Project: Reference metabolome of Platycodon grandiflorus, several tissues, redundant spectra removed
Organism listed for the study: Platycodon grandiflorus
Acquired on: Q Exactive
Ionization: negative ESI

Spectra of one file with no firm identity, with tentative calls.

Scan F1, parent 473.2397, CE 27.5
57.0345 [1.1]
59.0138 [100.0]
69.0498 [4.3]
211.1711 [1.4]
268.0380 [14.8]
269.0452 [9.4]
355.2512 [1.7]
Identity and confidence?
Ion formula probably C23H37O10-.
Assigned peaks: m/z 59.0138 C2H3O2-

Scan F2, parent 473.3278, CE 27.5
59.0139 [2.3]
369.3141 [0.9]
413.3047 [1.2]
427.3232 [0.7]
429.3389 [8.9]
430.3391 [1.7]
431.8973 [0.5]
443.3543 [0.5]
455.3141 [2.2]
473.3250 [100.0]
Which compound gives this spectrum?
Losses from the precursor: CO2 to 429.3389. Ranked ion formulas (unconfirmed): C29H45O5- (score 0.91, explains 46%). Under C29H45O5-: main product ions: 429.3389 C28H45O3-, 427.3232 C28H43O3-, 59.0139 C2H3O2-.

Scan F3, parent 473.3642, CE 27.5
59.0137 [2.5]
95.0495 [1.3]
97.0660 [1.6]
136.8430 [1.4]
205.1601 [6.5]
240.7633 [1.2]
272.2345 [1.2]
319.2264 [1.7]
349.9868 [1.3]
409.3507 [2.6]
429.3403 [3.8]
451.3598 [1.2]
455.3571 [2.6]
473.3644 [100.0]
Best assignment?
The ion is C30H49O4-.

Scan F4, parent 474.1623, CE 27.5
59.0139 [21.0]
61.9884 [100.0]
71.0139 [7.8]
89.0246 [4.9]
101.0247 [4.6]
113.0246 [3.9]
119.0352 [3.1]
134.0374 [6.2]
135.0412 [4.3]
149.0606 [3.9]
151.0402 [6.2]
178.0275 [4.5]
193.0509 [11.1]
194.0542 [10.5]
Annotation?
Fragments with one fitting formula: 71.0139 C3H3O2-, 59.0139 C2H3O2-.

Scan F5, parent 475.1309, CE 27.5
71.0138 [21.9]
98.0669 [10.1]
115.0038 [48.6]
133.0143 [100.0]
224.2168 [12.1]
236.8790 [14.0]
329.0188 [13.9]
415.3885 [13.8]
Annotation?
Ion formula probably C16H27O16-.
Assigned peaks: m/z 133.0143 C4H5O5-; m/z 115.0038 C4H3O4-; m/z 71.0138 C3H3O2-

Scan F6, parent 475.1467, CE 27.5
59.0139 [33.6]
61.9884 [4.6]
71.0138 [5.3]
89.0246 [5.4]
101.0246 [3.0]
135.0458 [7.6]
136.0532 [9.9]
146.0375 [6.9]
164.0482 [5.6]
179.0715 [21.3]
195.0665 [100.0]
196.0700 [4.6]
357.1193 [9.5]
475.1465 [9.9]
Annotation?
Ion formula probably C20H27O13-.
Assigned peaks: m/z 475.1465 C20H27O13- (precursor); m/z 357.1193 C16H21O9-; m/z 195.0665 C10H11O4-; m/z 179.0715 C10H11O3-; m/z 135.0458 C8H7O2-; m/z 89.0246 C3H5O3-; m/z 71.0138 C3H3O2-; m/z 59.0139 C2H3O2-

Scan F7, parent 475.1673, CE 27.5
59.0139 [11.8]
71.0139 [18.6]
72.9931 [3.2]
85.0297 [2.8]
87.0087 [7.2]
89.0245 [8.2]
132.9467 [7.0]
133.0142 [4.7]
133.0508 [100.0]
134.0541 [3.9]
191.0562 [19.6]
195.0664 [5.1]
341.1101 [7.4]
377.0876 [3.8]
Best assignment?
Fragments with one fitting formula: 133.0508 C5H9O4-, 89.0245 C3H5O3-, 87.0087 C3H3O3-, 71.0139 C3H3O2-, 59.0139 C2H3O2-.

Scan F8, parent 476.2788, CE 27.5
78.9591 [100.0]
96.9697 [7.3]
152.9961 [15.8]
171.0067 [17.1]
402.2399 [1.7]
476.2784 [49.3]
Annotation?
Likely GP-NAE 18:2, CCCCCC=CCC=CCCCCCCCC(=O)NCCOP(=O)(O)OCC(O)CO or a close isomer (C23H44NO7P, [M-H]-).
Assigned peaks: m/z 476.2784 C23H43NO7P- (precursor); m/z 171.0067 C3H8O6P-; m/z 152.9961 C3H6O5P-; m/z 96.9697 H2O4P-; m/z 78.9591 O3P-
Possible structures for C23H44NO7P [M-H]- (probability): GP-NAE 18:2, CCCCCC=CCC=CCCCCCCCC(=O)NCCOP(=O)(O)OCC(O)CO (0.78); something else (0.22)

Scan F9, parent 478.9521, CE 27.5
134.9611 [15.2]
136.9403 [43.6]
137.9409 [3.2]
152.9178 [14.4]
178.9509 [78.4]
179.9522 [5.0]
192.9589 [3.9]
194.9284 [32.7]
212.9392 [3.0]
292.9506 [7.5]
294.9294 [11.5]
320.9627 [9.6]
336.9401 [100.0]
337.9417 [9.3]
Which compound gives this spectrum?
Reads as inorganic or metal-containing ion.

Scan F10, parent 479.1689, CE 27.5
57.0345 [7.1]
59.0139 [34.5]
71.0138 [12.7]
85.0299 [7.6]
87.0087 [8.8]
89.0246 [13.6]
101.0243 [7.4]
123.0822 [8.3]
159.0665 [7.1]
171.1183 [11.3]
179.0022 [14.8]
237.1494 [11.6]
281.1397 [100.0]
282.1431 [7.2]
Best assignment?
Fragments with one fitting formula: 171.1183 C13H15-, 159.0665 C7H11O4-, 123.0822 C8H11O-, 101.0243 C4H5O3-, 89.0246 C3H5O3-, 87.0087 C3H3O3-, 85.0299 C4H5O2-, 71.0138 C3H3O2-, 59.0139 C2H3O2-, 57.0345 C3H5O-.

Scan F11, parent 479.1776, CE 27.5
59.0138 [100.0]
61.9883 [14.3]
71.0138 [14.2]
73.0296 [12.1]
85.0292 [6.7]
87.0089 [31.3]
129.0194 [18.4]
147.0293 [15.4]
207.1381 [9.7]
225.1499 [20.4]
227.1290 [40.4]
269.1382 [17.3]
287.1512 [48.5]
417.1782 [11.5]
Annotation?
Ion formula probably C20H31O13-.
Assigned peaks: m/z 417.1782 C19H29O10-; m/z 287.1512 C14H23O6-; m/z 227.1290 C12H19O4-; m/z 225.1499 C13H21O3-; m/z 147.0293 C5H7O5-; m/z 129.0194 C5H5O4-; m/z 87.0089 C3H3O3-; m/z 85.0292 C4H5O2-; m/z 73.0296 C3H5O2-; m/z 71.0138 C3H3O2-; m/z 59.0138 C2H3O2-

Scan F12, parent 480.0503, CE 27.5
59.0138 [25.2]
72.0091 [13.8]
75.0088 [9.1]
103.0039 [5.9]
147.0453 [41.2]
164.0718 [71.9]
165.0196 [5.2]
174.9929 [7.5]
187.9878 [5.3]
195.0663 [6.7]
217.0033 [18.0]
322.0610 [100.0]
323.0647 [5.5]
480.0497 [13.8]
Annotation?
Fragments with one fitting formula: 103.0039 C3H3O4-, 75.0088 C2H3O3-, 72.0091 C2H2NO2-, 59.0138 C2H3O2-.

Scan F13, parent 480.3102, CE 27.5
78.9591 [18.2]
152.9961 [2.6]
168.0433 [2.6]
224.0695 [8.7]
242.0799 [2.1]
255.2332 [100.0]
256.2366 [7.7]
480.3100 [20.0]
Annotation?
Ion C23H47NO7P-, likely [M-H]- of C23H48NO7P; structure open.
Assigned peaks: m/z 480.3100 C23H47NO7P- (precursor); m/z 255.2332 C16H31O2-; m/z 224.0695 C7H15NO5P-; m/z 78.9591 O3P-
Possible structures for C23H48NO7P [M-H]- (probability): CCCCCCCCCCCCCCCC(=O)OCC(O)COP(=O)(O)OCCN(C)C (0.30); something else (0.70)

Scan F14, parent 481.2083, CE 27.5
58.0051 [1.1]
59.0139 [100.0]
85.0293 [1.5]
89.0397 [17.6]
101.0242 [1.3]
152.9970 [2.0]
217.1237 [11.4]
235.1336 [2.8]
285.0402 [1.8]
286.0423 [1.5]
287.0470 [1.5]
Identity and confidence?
Ion formula probably C24H33O10-.
Assigned peaks: m/z 217.1237 C14H17O2-; m/z 89.0397 C7H5-; m/z 59.0139 C2H3O2-

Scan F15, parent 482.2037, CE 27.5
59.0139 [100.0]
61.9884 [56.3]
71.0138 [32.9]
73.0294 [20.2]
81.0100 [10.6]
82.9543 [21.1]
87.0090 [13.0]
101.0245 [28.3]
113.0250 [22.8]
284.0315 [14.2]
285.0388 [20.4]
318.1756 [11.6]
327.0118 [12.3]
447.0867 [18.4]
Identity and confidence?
Fragments with one fitting formula: 113.0250 C5H5O3-, 101.0245 C4H5O3-, 87.0090 C3H3O3-, 73.0294 C3H5O2-, 71.0138 C3H3O2-, 59.0139 C2H3O2-. Often a marker: 113.0250 (hexuronic acid or hexose fragment); isomers are possible.
